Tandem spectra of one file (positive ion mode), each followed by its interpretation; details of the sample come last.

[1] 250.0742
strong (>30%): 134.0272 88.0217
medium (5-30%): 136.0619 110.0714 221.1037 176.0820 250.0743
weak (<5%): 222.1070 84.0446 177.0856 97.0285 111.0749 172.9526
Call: Tentative composition C9H16NO5S+. Estimated probability 0.80. It comes off at 0.3 min.
Assigned peaks: 84.0446 C4H6NO+ | 88.0217 C3H6NS+ | 134.0272 C4H8NO2S+ | 250.0743 C9H16NO5S+ (precursor)
Chance of each structure for C9H17NO6S [M+H-H2O]+: 0.30 S-Ribosyl-homocysteine, NC(CCSCC1OC(O)C(O)C1O)C(=O)O | 0.70 something else

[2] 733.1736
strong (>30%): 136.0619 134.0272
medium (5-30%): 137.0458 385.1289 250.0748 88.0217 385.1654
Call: No formula scored well. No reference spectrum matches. It comes off at 0.3 min.

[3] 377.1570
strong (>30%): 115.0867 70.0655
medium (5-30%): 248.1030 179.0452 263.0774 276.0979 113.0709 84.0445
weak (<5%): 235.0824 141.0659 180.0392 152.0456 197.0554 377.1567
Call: Tentative composition C16H21N6O5+. This ion alone may not settle the call. Estimated probability 0.56. It comes off at 0.3 min.
Assigned peaks: 70.0655 C4H8N+ | 84.0445 C4H6NO+ | 113.0709 C5H9N2O+ | 115.0867 C5H11N2O+ | 141.0659 C6H9N2O2+ | 152.0456 C6H6N3O2+ | 179.0452 C8H7N2O3+ | 235.0824 C10H11N4O3+ | 248.1030 C12H14N3O3+ | 263.0774 C11H11N4O4+ | 276.0979 C13H14N3O4+ | 377.1567 C16H21N6O5+ (precursor)

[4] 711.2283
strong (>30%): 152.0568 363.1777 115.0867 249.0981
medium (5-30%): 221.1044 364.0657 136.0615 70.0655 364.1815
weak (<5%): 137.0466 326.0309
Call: No formula scored well. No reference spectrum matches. It comes off at 0.4 min.

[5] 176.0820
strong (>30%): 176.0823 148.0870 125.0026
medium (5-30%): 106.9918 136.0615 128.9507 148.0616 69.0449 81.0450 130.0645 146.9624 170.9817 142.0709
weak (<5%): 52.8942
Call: Likely formula C9H9N3O ([M+H]+, ion C9H10N3O+). It comes off at 0.4 min.

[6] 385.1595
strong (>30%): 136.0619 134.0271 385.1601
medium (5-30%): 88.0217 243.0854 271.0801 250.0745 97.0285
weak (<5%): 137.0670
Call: No formula scored well. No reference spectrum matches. It comes off at 0.4 min.

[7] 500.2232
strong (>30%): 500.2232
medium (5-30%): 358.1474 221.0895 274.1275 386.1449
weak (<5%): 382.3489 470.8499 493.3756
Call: Tentative composition C21H31N7NaO6+. Estimated probability 0.60. It comes off at 0.5 min.
Assigned peaks: 221.0895 C9H14N2NaO3+ | 500.2232 C21H31N7NaO6+ (precursor)
Chance of each structure for C21H31N7O6 [M+Na]+: 0.14 NC(=O)C1CCCN1C(=O)C(Cc1cnc[nH]1)NC(=O)C1CCCN1C(=O)CCC(N)C(=O)O (in silico) | 0.86 something else

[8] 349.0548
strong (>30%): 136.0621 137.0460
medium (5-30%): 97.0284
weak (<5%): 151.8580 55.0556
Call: Tentative composition C10H14N4O8P+. Estimated probability 0.81. It comes off at 0.6 min.
Assigned peaks: 97.0284 C5H5O2+ | 137.0460 C5H5N4O+

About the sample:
MS platform: Q Exactive
Run type: standard
Material: Sigma chemical standard mixture
Method: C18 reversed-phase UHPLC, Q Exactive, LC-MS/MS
Data set: ONR - Primary - Standards
